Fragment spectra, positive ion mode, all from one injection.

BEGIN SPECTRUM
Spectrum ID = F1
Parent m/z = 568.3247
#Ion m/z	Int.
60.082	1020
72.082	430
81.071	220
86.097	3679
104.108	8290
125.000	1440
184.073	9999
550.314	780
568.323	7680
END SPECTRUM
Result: Main product ions: 550.314 C26H49NO9P+, 184.073 C5H15NO4P+, 125.000 C2H6O4P+, 104.108 C5H14NO+, 86.097 C5H12N+, 60.082 C3H10N+. Tentatively the lipid PC 18:1;O2 (C26H50NO10P, [M+H]+). Estimated probability 0.83. CE 27.5.

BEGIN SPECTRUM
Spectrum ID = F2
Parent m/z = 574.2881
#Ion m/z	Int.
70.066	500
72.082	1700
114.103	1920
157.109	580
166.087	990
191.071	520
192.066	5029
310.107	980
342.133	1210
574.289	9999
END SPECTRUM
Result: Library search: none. Formula: undetermined. Small ions: 157.109 C6H13N4O+, 114.103 C5H12N3+. CE 27.5.

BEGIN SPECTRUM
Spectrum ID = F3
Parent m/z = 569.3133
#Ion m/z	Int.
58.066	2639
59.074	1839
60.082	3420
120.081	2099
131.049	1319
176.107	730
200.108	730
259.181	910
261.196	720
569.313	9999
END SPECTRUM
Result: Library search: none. Formula: undetermined. Small ions: 120.081 C8H10N+. CE 27.5.

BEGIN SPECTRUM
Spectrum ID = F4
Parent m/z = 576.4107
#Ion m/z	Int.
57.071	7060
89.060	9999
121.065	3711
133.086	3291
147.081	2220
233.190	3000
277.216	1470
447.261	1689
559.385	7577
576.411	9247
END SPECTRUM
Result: Fragments: 559.385 C30H55O9+, 89.060 C4H9O2+, 57.071 C4H9+. [M+NH4]+ of C30H54O9; best candidate, uncertain: Anapoe-X-114, CC(C)(C)CC(C)(C)c1ccc(OCCOCCOCCOCCOCCOCCOCCOCCO)cc1. Estimated probability 0.53. CE 27.5.
Structure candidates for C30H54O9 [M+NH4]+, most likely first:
0.53 Anapoe-X-114, CC(C)(C)CC(C)(C)c1ccc(OCCOCCOCCOCCOCCOCCOCCOCCO)cc1
0.11 CCCCCCCCc1ccc(OCCOCCOCCOCCOCCOCCOCCOCCO)cc1
0.36 other

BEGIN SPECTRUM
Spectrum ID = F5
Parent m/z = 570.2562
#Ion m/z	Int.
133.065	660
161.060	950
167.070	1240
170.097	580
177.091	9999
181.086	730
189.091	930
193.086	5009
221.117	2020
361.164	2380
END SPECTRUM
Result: Fragments: 361.164 C20H25O6+, 221.117 C13H17O3+, 193.086 C11H13O3+, 177.091 C11H13O2+. [M+NH4]+ of C27H36O12; a weak lead is COc1cc(C2Oc3c(OC)cc(CCCO)cc3C2COC2OC(CO)C(O)C(O)C2O)cc(OC)c1O or something close to it. Estimated probability 0.52. CE 27.5.
Structure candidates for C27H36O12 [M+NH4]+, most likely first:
0.25 COc1cc(C2Oc3c(OC)cc(CCCO)cc3C2COC2OC(CO)C(O)C(O)C2O)cc(OC)c1O
0.75 other

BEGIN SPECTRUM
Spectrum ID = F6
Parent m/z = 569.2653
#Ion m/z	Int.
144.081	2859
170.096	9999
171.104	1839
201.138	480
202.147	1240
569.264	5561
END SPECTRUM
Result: Fragment formulas: 201.138 C13H17N2+, 170.096 C12H12N+, 144.081 C10H10N+. Tentative composition C34H37N2O6+. Estimated probability 0.73. CE 27.5.

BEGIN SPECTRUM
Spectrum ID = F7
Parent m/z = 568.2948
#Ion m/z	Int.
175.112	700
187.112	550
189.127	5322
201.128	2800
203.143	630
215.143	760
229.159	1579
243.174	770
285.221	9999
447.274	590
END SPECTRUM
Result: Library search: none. Ranked ion formulas (unconfirmed): C29H46NO8S+ 0.62; C25H46NO13+ 0.12. CE 27.5.

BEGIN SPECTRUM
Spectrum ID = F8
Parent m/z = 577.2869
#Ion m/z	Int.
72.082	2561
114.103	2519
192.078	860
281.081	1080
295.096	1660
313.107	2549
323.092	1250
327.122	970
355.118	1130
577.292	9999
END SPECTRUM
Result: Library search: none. Formula: undetermined. Small ions: 114.103 C5H12N3+. CE 27.5.

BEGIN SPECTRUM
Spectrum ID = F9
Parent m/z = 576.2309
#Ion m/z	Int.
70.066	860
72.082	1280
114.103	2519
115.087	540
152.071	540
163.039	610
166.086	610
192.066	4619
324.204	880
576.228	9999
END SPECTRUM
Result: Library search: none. Formula: undetermined. Small ions: 152.071 C8H10NO2+, 115.087 C5H11N2O+, 114.103 C5H12N3+. CE 27.5.

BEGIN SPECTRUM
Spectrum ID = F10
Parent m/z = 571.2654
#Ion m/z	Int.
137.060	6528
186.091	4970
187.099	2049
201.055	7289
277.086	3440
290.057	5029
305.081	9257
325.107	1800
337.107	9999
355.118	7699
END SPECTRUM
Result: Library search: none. Ranked ion formulas (unconfirmed): C30H39N2O9+ 0.55. If C30H39N2O9+: fragments: 337.107 C20H17O5+, 305.081 C19H13O4+. CE 27.5.

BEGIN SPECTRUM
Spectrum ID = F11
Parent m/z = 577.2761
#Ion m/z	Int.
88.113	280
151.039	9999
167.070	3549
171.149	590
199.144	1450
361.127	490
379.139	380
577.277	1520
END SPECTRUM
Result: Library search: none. Ranked ion formulas (unconfirmed): C29H41N2O10+ 0.48. CE 27.5.

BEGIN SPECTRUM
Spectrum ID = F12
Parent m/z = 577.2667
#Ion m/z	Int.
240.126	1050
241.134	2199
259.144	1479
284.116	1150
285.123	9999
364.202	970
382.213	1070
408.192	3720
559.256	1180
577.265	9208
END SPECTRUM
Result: Peaks explained: 408.192 C23H26N3O4+, 285.123 C16H17N2O3+, 259.144 C15H19N2O2+, 241.134 C15H17N2O+. Tentative composition C31H37N4O7+. Estimated probability 0.83. CE 27.5.

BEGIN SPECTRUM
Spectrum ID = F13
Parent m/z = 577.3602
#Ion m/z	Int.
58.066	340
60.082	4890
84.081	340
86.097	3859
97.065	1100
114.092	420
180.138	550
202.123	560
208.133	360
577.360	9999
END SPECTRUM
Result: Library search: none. Formula: undetermined. Small ions: 114.092 C6H12NO+, 97.065 C6H9O+, 86.097 C5H12N+, 84.081 C5H10N+. CE 27.5.

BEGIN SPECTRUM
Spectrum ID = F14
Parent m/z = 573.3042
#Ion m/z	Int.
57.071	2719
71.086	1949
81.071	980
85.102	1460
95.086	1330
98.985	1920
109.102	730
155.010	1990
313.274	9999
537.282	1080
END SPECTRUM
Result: Fragment formulas: 313.274 C19H37O3+, 155.010 C3H8O5P+, 98.985 H4O4P+, 85.102 C6H13+, 71.086 C5H11+, 57.071 C4H9+. Probably LPI 16:0, C25H49O12P, as [M+H]+. Estimated probability 0.79. CE 27.5.

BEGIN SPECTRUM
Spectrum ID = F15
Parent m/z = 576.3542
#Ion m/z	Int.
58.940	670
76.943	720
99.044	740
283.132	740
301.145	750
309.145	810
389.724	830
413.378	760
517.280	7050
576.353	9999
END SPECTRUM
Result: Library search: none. Formula: undetermined. Losses from the precursor: C3H9N to 517.280. Small ions: 99.044 C5H7O2+. CE 27.5.

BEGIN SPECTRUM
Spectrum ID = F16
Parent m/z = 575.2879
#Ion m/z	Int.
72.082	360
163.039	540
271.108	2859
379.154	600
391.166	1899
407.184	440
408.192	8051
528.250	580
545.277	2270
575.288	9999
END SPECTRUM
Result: Assigned ions: 545.277 C31H37N4O5+, 528.250 C31H34N3O5+, 408.192 C23H26N3O4+, 391.166 C23H23N2O4+, 379.154 C23H23O5+, 271.108 C15H15N2O3+. Likely formula C32H38N4O6 ([M+H]+, ion C32H39N4O6+). Estimated probability 0.70. CE 27.5.

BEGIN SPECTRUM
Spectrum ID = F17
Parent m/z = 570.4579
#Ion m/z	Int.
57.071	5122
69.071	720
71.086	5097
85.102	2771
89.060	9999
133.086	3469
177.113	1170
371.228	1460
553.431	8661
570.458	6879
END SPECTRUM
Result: Likely formula C29H60O9 ([M+NH4]+, ion C29H64NO9+). Estimated probability 0.96. CE 27.5.
Structure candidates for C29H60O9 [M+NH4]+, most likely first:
0.22 CCCCCCCCCCCCCOCCOCCOCCOCCOCCOCCOCCOCCO
0.15 CCCCCCCCCCCC(C)OCCOCCOCCOCCOCCOCCOCCOCCO
0.63 other

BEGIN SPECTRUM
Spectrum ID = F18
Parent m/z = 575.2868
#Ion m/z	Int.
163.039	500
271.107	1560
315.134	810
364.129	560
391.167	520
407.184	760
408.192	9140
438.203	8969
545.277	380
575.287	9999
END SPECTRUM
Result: Main product ions: 438.203 C24H28N3O5+, 408.192 C23H26N3O4+, 391.167 C23H23N2O4+, 364.129 C20H18N3O4+, 315.134 C17H19N2O4+, 271.107 C15H15N2O3+. Tentative composition C32H39N4O6+. Estimated probability 0.63. CE 27.5.

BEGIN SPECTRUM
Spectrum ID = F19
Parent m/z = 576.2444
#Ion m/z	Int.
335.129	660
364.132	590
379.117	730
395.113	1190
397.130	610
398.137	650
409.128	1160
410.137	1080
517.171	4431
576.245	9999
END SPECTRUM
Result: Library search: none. Formula: undetermined. Losses from the precursor: C3H9N to 517.171. CE 27.5.

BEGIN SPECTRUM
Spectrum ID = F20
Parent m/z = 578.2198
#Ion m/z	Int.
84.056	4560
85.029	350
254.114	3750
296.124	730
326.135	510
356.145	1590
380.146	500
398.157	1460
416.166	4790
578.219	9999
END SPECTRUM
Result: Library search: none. Ranked ion formulas (unconfirmed): C23H36N3O14+ 0.22. Losses from the precursor: C6H10O5 to 416.166, C6H12O6 to 398.157, C12H20O10 to 254.114. Small ions: 85.029 C4H5O2+. CE 27.5.

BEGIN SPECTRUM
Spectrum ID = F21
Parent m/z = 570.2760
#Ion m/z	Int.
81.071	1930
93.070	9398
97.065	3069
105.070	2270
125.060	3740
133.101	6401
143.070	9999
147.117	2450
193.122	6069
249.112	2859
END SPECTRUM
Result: Tentative composition C24H44NO14+. Estimated probability 0.74. CE 27.5.

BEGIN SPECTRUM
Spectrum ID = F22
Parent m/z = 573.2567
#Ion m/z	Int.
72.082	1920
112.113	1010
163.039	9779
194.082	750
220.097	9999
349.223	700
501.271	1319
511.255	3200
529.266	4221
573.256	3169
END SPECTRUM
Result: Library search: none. Formula: undetermined. Small ions: 112.113 C7H14N+. CE 27.5.

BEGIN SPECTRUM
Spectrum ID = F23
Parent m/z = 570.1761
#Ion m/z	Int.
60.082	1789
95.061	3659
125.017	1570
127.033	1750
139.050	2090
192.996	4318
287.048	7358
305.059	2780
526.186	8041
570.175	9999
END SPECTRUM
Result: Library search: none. Formula: undetermined. Losses from the precursor: CO2 to 526.186. Small ions: 139.050 C6H7N2O2+, 95.061 C5H7N2+. CE 27.5.

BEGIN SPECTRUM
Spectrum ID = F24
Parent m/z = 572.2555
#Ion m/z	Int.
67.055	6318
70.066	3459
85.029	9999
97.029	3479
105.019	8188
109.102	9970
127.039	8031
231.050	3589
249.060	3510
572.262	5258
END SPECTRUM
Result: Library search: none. Ranked ion formulas (unconfirmed): C23H42NO15+ 0.74. If C23H42NO15+: main product ions: 231.050 C9H11O7+, 127.039 C6H7O3+, 109.102 C8H13+, 105.019 C3H5O4+, 85.029 C4H5O2+, 67.055 C5H7+. CE 27.5.

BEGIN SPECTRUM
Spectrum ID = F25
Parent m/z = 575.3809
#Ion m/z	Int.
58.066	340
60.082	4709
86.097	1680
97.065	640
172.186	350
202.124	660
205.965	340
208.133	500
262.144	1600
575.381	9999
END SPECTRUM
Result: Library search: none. Formula: undetermined. Small ions: 97.065 C6H9O+, 86.097 C5H12N+. CE 27.5.

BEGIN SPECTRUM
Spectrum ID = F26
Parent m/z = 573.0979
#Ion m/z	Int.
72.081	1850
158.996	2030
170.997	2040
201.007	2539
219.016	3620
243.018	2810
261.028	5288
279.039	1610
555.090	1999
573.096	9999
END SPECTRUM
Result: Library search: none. Formula: undetermined. Small ions: 72.081 C4H10N+. CE 27.5.

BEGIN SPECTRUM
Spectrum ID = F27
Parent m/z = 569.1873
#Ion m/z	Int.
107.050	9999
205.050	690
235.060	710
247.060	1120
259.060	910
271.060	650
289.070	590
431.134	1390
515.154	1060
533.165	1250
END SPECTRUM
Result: Peaks explained: 533.165 C26H29O12+, 431.134 C22H23O9+, 247.060 C13H11O5+, 107.050 C7H7O+. Likely formula C26H32O14 ([M+H]+, ion C26H33O14+). Estimated probability 0.88. CE 27.5.

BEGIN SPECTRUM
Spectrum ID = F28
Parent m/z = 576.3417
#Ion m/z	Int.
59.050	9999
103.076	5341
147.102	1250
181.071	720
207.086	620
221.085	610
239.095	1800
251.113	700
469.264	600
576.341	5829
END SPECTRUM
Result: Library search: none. Formula: undetermined. Small ions: 147.102 C7H15O3+, 103.076 C5H11O2+. CE 27.5.

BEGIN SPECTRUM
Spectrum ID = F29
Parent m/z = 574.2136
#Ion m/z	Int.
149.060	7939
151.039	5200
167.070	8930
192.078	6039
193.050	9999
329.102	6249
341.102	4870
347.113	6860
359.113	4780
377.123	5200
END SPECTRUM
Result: Fragments: 347.113 C18H19O7+, 193.050 C10H9O4+, 167.070 C9H11O3+, 149.060 C9H9O2+. Likely formula C25H32O14 ([M+NH4]+, ion C25H36NO14+). Estimated probability 0.79. CE 27.5.

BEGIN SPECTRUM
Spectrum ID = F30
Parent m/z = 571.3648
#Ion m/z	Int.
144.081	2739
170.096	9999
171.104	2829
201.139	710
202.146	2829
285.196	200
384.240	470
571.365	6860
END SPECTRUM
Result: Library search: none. Ranked ion formulas (unconfirmed): C35H47N4O3+ 0.17. Small ions: 170.096 C12H12N+, 144.081 C10H10N+. CE 27.5.

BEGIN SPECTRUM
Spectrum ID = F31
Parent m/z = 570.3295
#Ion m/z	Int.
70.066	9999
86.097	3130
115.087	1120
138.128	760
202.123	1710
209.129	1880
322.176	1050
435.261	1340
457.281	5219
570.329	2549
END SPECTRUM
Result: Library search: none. Formula: undetermined. Small ions: 138.128 C9H16N+, 115.087 C5H11N2O+, 86.097 C5H12N+. CE 27.5.

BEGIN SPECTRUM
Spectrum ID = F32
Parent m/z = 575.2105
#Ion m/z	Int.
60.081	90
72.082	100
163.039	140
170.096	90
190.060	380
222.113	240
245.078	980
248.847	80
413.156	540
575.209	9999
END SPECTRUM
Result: Tentative composition C27H36NaO12+. Estimated probability 0.87. CE 27.5.
Structure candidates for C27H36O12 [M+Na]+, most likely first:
0.42 COc1ccc(C(=O)CCC(OC2OC(CO)C(O)C(O)C2O)C(O)c2ccc(OC)c(OC)c2)cc1OC
0.04 COc1cc(CC(COC(C)=O)Oc2ccc(CCCOC3OC(CO)C(O)C(O)C3O)cc2O)ccc1O (in silico)
0.54 other

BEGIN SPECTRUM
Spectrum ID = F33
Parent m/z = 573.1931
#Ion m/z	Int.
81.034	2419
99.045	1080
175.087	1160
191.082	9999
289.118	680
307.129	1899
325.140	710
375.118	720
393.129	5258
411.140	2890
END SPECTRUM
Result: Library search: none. Formula: undetermined. Losses from the precursor: C6H10O5 to 411.140, C6H12O6 to 393.129. Small ions: 99.045 C5H7O2+. CE 27.5.

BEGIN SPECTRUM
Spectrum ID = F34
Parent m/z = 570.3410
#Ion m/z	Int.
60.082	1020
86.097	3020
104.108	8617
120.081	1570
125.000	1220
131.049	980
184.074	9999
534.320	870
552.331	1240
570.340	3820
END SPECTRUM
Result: Fragments: 184.074 C5H15NO4P+, 120.081 C8H10N+, 104.108 C5H14NO+, 86.097 C5H12N+. Tentatively the lipid LPC 18:1;O3 (C26H52NO10P, [M+H]+). Estimated probability 0.94. CE 27.5.

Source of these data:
Source given for the study: Selaginella moellendorffii
Instrument: Q Exactive
Study: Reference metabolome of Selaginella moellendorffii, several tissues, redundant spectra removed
